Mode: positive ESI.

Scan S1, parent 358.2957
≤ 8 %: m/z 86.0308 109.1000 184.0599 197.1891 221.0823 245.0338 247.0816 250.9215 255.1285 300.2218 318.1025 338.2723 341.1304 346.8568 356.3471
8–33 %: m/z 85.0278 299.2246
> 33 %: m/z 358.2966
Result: Best ion formula, uncertain: C20H40NO4+. This scan alone may not settle the call. Retention 369 s.

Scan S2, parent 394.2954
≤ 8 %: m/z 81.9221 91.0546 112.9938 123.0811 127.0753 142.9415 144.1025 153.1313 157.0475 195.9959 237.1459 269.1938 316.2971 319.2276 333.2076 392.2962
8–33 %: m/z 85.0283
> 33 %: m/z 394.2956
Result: Best ion formula, uncertain: C23H40NO4+. Retention 379 s.

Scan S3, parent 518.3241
≤ 8 %: m/z 85.0248 110.8948 142.1188 209.0626 214.9962 279.1302 414.1963 428.8759 433.9504 445.1707 492.7064 507.4858 507.9800 516.3026
8–33 %: m/z 124.9976 185.0773 518.3289 [precursor]
> 33 %: m/z 184.0739 [C5H15NO4P+]
Result: A weak lead: LPC 18:3, C26H48NO7P, [M+H]+. This scan alone may not settle the call. (p = 0.54). Retention 388 s.

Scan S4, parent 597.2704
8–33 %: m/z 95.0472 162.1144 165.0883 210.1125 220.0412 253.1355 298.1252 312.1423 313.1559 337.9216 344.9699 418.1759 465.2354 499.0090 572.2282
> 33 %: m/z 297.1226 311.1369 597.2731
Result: Formula: undetermined. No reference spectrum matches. Retention 379 s.

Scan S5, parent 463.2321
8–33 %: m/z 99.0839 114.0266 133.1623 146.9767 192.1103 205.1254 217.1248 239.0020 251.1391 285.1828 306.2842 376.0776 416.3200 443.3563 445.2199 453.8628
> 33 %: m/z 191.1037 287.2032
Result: Best ion formula, uncertain: C25H35O8+. This scan alone may not settle the call. Some main peaks are unassigned, so the spectrum may be mixed. Retention 379 s.

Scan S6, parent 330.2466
≤ 8 %: m/z 83.0741 83.0863 [C6H11+] 91.0524 95.0861 [C7H11+] 110.0988 137.0966 [C9H13O+] 139.1097 147.1158 [C11H15+] 179.1413 191.1796 [C14H23+] 315.2136
8–33 %: m/z 81.0692 [C6H9+] 119.0841 217.1952 [C16H25+] 314.2234 330.2447 [precursor]
> 33 %: m/z 193.1947 [C14H25+] 313.2194 [C18H33O2S+ (loss of NH3)]
Result: Best ion formula, uncertain: C18H36NO2S+. This scan alone may not settle the call. (p = 0.75). Retention 380 s.

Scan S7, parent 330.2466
≤ 8 %: m/z 79.0530 81.0696 [C6H9+] 123.0787 134.0618 137.1331 [C10H17+] 144.0741 147.1131 179.1432 233.1933 [C13H29OS+ (loss of C5H7NO)] 235.2090 253.2277
8–33 %: m/z 83.0840 95.0858 [C7H11+] 193.1960 217.1959 314.2248
> 33 %: m/z 313.2198 [C18H33O2S+ (loss of NH3)] 330.2471 [precursor]
Result: Best ion formula, uncertain: C18H36NO2S+. This scan alone may not settle the call. (p = 0.75). Retention 382 s.

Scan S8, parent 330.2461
≤ 8 %: m/z 83.0850 [C6H11+] 123.0831 149.0595 227.1202 229.0957 235.2162 273.0761 306.9065
8–33 %: m/z 81.0711 97.1025 121.1009 [C9H13+] 133.0998 165.1269 [C11H17O+] 217.1991 [C13H29S+] 272.1102 293.2112 313.1713
> 33 %: m/z 313.2190 [C18H33O2S+ (loss of NH3)]
Result: Best ion formula, uncertain: C18H36NO2S+. (p = 0.57). Retention 377 s.

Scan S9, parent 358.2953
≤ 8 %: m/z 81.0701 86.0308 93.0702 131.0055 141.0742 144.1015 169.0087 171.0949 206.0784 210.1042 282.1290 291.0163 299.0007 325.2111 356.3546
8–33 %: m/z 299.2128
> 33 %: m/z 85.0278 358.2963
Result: Best ion formula, uncertain: C20H40NO4+. Retention 371 s.

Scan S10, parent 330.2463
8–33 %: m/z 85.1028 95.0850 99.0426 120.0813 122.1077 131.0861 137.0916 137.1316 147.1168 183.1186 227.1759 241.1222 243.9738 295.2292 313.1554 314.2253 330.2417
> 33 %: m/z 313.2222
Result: Best ion formula, uncertain: C18H36NO2S+. This scan alone may not settle the call. Retention 378 s.

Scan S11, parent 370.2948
≤ 8 %: m/z 81.0699 [C6H9+] 111.1165 [C8H15+] 143.0909 157.0466 179.0667 180.9567 191.0757 230.1304 251.1590 255.1258 330.1674 338.0781 344.1360 348.1909 352.2456
8–33 %: m/z 311.2239
> 33 %: m/z 85.0279 [C4H5O2+] 370.2963 [precursor]
Result: Best ion formula, uncertain: C21H40NO4+. (p = 0.87). Retention 376 s.

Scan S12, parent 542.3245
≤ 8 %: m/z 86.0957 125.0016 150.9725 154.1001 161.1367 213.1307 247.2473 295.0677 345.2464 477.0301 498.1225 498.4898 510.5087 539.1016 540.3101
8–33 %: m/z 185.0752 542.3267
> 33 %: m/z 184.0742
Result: The ion is C28H49NO7P+. This scan alone may not settle the call. Retention 391 s.

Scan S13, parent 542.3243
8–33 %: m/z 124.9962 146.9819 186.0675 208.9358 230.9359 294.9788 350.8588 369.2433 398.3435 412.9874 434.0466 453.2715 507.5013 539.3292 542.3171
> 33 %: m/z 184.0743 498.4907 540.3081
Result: Best ion formula, uncertain: C28H49NO7P+. Some main peaks are unassigned, so the spectrum may be mixed. Retention 392 s.

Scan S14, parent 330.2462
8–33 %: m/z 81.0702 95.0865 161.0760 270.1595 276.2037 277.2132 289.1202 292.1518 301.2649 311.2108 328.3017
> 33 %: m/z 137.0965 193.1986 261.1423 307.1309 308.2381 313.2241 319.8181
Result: Best ion formula, uncertain: C18H36NO2S+. This scan alone may not settle the call. Some main peaks are unassigned, so the spectrum may be mixed. Retention 384 s.

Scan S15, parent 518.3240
≤ 8 %: m/z 119.0820 146.9765 175.0509 [C7H12O3P+] 187.0270 199.1433 213.9851 309.2844 378.1982 381.0227 429.1284 451.0522 516.3567
8–33 %: m/z 86.0941 124.9992 [C2H6O4P+] 455.1121 498.4901
> 33 %: m/z 184.0737 [C5H15NO4P+] 518.3212 [precursor]
Result: Likely the lipid LPC 18:3 (C26H48NO7P, [M+H]+). (p = 0.74). Retention 392 s.

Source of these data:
Source: Homo sapiens
Mass spectrometer: maXis 4G
Preparation in this study: Plasma extracted with the blood plasma SOP; analysed by untargeted LC-MS/MS on a maXis 4G QTOF.
Material: blood plasma
Clinical group: liver cirrhosis
Title: Nobel twin study blood plasma
